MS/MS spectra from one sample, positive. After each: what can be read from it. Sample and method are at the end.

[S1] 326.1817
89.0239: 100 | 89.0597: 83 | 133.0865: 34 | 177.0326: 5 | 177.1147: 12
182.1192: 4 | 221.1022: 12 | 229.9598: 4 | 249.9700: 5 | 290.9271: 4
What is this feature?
Fragment formulas: 221.1022 C9H17O6+, 133.0865 C6H13O3+, 89.0597 C4H9O2+, 89.0239 C3H5O3+. [M+NH4]+ of C13H24O8, probably 1,3,6,9,12,15,18-heptaoxacycloicosan-2-one, O=C1OCCOCCOCCOCCOCCOCCO1. Retention time: 7.8 min.
Possible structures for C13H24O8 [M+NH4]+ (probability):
1,3,6,9,12,15,18-heptaoxacycloicosan-2-one, O=C1OCCOCCOCCOCCOCCOCCO1, p=71%
none of these, p=29%

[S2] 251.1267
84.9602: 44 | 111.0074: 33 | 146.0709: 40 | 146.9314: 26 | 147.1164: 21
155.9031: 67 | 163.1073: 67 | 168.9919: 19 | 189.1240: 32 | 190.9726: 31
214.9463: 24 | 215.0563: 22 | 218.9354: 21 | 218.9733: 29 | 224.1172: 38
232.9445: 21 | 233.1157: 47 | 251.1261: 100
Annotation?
Mass differences fit H2O to 233.1157. Tentative composition C12H20NaO4+. A better scan would help confirm this. Much of the strong signal is not assigned to this ion. Retention time: 9.1 min.

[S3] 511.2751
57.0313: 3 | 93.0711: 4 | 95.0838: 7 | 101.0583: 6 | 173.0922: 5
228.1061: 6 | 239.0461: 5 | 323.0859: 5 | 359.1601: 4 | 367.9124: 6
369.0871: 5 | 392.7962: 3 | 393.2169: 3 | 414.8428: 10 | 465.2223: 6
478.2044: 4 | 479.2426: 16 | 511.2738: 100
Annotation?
Formula: undetermined. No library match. Retention time: 8.7 min.

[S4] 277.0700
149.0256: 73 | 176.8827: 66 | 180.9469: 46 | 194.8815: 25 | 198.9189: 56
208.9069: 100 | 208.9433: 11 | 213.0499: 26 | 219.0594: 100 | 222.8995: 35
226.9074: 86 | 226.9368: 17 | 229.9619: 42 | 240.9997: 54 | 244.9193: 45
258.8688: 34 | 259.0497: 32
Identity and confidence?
Composition C12H14NaO6+; not identified further. Another ion of the same compound would help confirm this. Much of the strong signal is not assigned to this ion. Retention time: 9.0 min.

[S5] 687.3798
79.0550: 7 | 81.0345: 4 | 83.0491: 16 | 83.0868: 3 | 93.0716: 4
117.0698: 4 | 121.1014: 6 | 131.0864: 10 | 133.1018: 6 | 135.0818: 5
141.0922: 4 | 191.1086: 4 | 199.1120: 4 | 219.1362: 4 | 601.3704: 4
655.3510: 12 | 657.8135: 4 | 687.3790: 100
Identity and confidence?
Mass differences fit CH4O to 655.3510. Formula: undetermined. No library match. Retention time: 9.7 min.

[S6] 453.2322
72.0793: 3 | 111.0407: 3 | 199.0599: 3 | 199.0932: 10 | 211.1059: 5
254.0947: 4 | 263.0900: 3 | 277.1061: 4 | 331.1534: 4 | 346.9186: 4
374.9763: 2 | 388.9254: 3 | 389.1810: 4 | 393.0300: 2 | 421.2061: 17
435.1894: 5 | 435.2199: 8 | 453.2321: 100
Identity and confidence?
Mass differences fit H2O to 435.2199, CH4O to 421.2061. Fragments: 435.2199 C25H28FN4O2+, 421.2061 C24H26FN4O2+, 199.0932 C14H12F+. Tentative composition C25H30FN4O3+. Retention time: 7.8 min.

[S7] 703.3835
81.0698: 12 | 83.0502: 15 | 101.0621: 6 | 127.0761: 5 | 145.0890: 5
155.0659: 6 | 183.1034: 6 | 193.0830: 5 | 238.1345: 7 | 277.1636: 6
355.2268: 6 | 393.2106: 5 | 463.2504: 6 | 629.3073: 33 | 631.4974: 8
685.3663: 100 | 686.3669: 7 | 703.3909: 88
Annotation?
Formula: undetermined. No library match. Retention time: 9.9 min.

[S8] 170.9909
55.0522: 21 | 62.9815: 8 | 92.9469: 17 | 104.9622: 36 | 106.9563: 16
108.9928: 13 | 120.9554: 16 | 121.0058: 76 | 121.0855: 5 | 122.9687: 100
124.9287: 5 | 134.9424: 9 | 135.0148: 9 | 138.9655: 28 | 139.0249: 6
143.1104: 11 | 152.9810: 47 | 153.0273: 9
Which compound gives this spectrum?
Likely inorganic or metal-containing ion. Retention time: 9.1 min.

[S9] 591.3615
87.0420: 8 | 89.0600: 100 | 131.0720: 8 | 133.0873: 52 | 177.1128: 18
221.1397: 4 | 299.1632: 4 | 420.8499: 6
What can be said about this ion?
Tentatively HO-PEG13-OH, OCCOCCOCCOCCOCCOCCOCCOCCOCCOCCOCCOCCOCCO or a related isomer (C26H54O14, [M+H]+). Another ion of the same compound would help confirm this. Retention time: 9.3 min.

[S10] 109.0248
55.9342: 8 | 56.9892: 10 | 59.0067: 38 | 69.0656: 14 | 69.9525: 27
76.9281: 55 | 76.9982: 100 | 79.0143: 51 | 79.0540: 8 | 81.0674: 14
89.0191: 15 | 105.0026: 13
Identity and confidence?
Mass differences fit HF to 89.0191, CH2O to 79.0143, CH4O to 76.9982. Formula: undetermined. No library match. Retention time: 9.3 min.

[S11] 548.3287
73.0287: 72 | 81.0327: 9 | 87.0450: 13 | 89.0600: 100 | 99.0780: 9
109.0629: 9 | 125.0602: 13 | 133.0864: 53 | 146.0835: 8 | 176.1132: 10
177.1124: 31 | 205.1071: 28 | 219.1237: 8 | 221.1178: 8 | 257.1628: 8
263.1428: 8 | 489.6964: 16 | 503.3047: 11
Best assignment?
Mass differences fit CH3NO to 503.3047. Main product ions: 89.0600 C4H9O2+, 73.0287 C3H5O2+. Ion C23H50NO13+, likely [M+NH4]+ of C23H46O13; structure open. Likely class: Carboxylic acids and derivatives. Retention time: 9.4 min.
Possible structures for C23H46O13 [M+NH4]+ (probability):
O=COCCOCCOCCOCCOCCOCCOCCOCCOCCOCCOCCO (in silico), p=20%
none of these, p=80%

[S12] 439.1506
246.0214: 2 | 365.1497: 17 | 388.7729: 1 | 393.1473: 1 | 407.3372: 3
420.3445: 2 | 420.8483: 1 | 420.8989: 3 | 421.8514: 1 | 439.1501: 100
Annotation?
Mass differences fit C2H2O3 to 365.1497. Candidate ion formulas, none certain: C14H33O11P2+, score 0.16. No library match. Retention time: 7.8 min.

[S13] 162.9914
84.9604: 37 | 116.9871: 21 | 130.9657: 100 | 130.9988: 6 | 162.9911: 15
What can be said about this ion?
Likely inorganic or metal-containing ion. Retention time: 8.2 min.

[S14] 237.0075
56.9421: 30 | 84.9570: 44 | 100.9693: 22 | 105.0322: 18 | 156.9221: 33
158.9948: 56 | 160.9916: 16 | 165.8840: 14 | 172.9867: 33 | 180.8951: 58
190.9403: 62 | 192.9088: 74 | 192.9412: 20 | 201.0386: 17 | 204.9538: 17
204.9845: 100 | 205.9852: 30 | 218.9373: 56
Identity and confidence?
Likely inorganic or metal-containing ion. Retention time: 8.0 min.

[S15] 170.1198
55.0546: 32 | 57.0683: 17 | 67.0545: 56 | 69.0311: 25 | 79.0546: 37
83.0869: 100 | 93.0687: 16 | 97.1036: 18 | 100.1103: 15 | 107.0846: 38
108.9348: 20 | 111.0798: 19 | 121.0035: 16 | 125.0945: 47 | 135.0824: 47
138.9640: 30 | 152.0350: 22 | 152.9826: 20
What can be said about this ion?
Mass differences fit H2O + NH3 to 135.0824. Formula: undetermined. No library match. Retention time: 8.4 min.

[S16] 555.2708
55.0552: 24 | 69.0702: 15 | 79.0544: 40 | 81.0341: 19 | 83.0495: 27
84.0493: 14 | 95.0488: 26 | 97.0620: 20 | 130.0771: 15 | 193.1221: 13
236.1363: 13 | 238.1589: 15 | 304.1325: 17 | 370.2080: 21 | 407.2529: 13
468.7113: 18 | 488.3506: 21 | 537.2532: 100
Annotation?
Formula: undetermined. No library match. Retention time: 9.5 min.

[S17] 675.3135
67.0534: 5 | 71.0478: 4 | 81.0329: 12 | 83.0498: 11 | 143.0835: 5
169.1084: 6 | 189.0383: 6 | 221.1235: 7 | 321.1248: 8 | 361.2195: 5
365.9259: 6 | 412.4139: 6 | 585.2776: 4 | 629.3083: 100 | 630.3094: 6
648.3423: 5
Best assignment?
Mass differences fit CH2O2 to 629.3083. Formula: undetermined. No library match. Retention time: 9.4 min.

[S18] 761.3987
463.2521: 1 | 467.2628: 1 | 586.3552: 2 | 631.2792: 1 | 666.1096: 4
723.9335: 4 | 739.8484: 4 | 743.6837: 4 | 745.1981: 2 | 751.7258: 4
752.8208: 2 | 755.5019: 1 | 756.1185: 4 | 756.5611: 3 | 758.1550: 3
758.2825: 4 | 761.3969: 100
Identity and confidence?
Tentative composition C32H66KO17+. Another ion of the same compound would help confirm this. Retention time: 10.1 min.

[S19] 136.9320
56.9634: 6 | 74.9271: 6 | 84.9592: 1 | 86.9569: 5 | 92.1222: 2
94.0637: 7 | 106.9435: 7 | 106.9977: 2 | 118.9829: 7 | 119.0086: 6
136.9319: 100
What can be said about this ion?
Likely inorganic or metal-containing ion. Retention time: 7.8 min.

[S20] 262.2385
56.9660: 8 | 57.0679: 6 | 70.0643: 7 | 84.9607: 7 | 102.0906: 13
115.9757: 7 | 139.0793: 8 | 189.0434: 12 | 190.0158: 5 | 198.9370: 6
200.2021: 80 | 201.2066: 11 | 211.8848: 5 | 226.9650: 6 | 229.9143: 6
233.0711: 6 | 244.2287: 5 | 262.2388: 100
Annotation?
Main product ions: 244.2287 C14H30NO2+, 200.2021 C12H26NO+. Tentative composition C14H32NO3+. Retention time: 10.1 min.

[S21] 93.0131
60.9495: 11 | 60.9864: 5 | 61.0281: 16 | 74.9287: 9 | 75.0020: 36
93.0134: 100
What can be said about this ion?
Mass differences fit H2O to 75.0020, CH4O to 60.9864. Formula: undetermined. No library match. Retention time: 10.0 min.

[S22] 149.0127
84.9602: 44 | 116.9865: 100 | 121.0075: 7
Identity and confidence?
Likely inorganic or metal-containing ion. Retention time: 8.8 min.

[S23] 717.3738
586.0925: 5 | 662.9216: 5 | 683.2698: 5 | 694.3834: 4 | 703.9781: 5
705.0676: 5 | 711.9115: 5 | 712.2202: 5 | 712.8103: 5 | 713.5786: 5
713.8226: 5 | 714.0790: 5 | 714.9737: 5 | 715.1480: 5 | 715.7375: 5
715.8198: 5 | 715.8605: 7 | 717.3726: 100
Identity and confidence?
Tentative composition C30H62KO16+. Another ion of the same compound would help confirm this. Retention time: 9.9 min.

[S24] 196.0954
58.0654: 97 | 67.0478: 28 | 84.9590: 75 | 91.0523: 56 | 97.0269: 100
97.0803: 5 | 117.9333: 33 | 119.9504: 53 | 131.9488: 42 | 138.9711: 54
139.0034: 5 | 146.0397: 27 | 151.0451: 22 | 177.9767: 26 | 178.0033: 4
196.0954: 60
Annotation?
Fragments: 97.0269 C3H6NaO2+, 58.0654 C3H8N+. Tentative composition C8H15NNaO3+. Much of the strong signal is not assigned to this ion. Retention time: 8.2 min.

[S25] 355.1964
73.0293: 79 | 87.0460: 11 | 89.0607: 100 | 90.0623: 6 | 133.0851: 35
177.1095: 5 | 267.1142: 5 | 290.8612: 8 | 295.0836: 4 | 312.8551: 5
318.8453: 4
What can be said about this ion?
Tentative composition C15H31O9+. Another ion of the same compound would help confirm this. Retention time: 7.8 min.

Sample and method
Sample origin: Mus musculus
Mass spectrometer: 6545 Q-TOF LC/MS
Treatment: ARDS, LPS
Extract: chloroform-methanol-water (1:3:1)
Latitude and longitude as deposited: 40.00 N, 83.02 W
Material: bronchoalveolar lavage fluid
Health: ARDS
Title: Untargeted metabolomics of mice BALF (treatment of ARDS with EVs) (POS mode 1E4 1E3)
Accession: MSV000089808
